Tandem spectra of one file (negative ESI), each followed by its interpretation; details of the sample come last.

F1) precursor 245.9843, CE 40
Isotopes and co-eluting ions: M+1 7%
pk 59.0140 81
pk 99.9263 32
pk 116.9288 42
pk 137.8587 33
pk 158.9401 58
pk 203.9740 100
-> Likely inorganic or metal-containing ion. Retention time: 5.0 min.

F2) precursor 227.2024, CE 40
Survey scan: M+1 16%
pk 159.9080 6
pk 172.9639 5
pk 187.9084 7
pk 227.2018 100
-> Best ion formula, uncertain: C14H27O2-. Retention time: 5.0 min.

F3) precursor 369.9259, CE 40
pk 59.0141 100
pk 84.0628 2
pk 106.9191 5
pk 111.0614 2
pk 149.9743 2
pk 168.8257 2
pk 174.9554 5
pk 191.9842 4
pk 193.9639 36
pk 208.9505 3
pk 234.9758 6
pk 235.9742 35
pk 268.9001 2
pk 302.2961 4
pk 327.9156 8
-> Likely inorganic or metal-containing ion. Retention time: 5.2 min.

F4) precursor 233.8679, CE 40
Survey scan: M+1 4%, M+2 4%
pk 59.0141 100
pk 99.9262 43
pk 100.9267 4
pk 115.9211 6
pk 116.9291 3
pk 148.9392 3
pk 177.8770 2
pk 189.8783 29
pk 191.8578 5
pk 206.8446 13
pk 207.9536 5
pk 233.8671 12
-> Likely inorganic or metal-containing ion. Retention time: 5.0 min.

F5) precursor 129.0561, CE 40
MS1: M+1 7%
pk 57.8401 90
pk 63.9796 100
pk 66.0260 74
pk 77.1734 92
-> Best ion formula, uncertain: C6H9O3-. A better scan would help confirm this. Much of the strong signal is not assigned to this ion. Retention time: 4.8 min.

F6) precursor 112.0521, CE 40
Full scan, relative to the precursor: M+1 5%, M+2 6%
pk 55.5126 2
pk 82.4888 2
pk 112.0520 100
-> Best ion formula, uncertain: C4H6N3O-. A better scan would help confirm this. Retention time: 5.3 min.

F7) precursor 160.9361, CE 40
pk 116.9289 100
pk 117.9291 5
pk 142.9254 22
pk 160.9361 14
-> Likely inorganic or metal-containing ion. Retention time: 4.8 min.

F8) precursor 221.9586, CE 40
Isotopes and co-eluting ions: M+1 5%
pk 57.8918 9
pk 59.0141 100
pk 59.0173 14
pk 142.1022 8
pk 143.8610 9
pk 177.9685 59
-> Precursor loses CO2 to 177.9685. Retention time: 5.3 min.

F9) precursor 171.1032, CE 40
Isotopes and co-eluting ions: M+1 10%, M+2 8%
pk 125.0035 4
pk 127.1142 8 [C8H15O- (loss of CO2)]
pk 168.1109 4
pk 171.1031 100 [C9H15O3- precursor]
-> Best ion formula, uncertain: C9H15O3-. Retention time: 4.8 min.

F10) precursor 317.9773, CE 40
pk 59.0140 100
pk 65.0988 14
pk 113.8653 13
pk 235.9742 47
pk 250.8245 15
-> Probably not a sample metabolite as such: salt cluster ion, C6H11NO8PNaK-. A better scan would help confirm this. Retention time: 5.0 min.

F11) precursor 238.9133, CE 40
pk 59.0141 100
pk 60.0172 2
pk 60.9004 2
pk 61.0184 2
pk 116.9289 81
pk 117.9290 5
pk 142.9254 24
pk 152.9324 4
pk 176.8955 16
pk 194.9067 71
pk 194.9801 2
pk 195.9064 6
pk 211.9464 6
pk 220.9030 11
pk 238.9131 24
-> Likely inorganic or metal-containing ion. Retention time: 4.8 min.

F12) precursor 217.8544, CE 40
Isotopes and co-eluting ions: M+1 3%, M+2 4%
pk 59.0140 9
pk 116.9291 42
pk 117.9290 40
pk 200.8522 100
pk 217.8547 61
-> Likely inorganic or metal-containing ion. Retention time: 4.9 min.

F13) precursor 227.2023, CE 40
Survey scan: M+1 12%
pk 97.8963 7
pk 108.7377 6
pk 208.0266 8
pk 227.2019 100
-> Composition C14H27O2-; not identified further. A better scan would help confirm this. Retention time: 5.3 min.

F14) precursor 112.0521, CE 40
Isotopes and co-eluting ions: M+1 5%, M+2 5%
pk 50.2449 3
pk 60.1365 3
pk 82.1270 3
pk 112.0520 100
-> Best ion formula, uncertain: C4H6N3O-. A better scan would help confirm this. Retention time: 5.0 min.

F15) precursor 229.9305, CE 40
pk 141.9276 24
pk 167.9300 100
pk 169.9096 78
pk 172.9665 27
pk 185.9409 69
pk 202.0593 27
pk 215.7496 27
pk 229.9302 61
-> Likely inorganic or metal-containing ion. A better scan would help confirm this. Retention time: 5.2 min.

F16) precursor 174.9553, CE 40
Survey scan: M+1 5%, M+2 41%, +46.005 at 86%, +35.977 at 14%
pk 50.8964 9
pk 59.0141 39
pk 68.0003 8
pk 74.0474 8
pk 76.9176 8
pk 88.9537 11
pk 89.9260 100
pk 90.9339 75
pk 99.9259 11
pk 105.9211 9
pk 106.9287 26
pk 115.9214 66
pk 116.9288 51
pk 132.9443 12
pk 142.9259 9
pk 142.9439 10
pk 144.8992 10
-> Likely inorganic or metal-containing ion. Retention time: 5.2 min.

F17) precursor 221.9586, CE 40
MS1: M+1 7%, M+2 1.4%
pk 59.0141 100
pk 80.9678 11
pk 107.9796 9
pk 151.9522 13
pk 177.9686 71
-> Precursor loses CO2 to 177.9686. Retention time: 4.9 min.

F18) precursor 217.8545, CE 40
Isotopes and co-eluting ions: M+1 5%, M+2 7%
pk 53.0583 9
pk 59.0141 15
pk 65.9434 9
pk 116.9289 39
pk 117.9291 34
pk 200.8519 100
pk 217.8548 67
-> Likely inorganic or metal-containing ion. Retention time: 5.3 min.

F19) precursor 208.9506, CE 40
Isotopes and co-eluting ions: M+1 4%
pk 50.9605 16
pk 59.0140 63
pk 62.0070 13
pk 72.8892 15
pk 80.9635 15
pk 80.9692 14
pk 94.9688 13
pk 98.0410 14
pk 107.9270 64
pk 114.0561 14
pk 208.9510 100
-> Likely inorganic or metal-containing ion. A better scan would help confirm this. Retention time: 5.3 min.

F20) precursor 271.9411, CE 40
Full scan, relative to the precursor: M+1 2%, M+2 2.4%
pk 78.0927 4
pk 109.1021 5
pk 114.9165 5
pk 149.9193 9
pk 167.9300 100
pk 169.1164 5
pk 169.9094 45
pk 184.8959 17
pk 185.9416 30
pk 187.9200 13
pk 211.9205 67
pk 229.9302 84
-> Likely inorganic or metal-containing ion. Retention time: 4.8 min.

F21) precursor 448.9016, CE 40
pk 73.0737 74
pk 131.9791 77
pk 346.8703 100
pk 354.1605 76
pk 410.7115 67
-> Likely inorganic or metal-containing ion. Retention time: 4.9 min.

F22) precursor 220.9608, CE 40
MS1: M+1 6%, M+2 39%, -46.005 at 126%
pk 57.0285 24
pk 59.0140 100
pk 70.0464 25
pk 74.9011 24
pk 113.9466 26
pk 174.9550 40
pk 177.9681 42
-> Likely inorganic or metal-containing ion. A better scan would help confirm this. Retention time: 5.4 min.

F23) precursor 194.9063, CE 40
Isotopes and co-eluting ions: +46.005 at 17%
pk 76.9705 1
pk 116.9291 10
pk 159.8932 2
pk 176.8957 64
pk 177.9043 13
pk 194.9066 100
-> Likely inorganic or metal-containing ion. Retention time: 4.8 min.

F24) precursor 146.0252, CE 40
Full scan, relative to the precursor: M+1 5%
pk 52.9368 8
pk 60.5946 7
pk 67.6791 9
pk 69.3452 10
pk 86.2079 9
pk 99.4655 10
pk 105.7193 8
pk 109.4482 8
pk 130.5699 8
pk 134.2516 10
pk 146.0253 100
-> Best ion formula, uncertain: C8H4NO2-. A better scan would help confirm this. Retention time: 5.4 min.

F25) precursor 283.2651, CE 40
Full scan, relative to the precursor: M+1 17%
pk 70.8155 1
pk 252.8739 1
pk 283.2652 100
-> Composition C18H35O2-; not identified further. A better scan would help confirm this. Retention time: 5.3 min.

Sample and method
Species: Mus musculus
Instrument: Thermo Q Exactive HF hybrid Orbitrap
This injection: material: anterior cingulate cortex; genotype: Shank3b knockout; sample source: Anterior Cingulate Cortex; treatment: KO
Project: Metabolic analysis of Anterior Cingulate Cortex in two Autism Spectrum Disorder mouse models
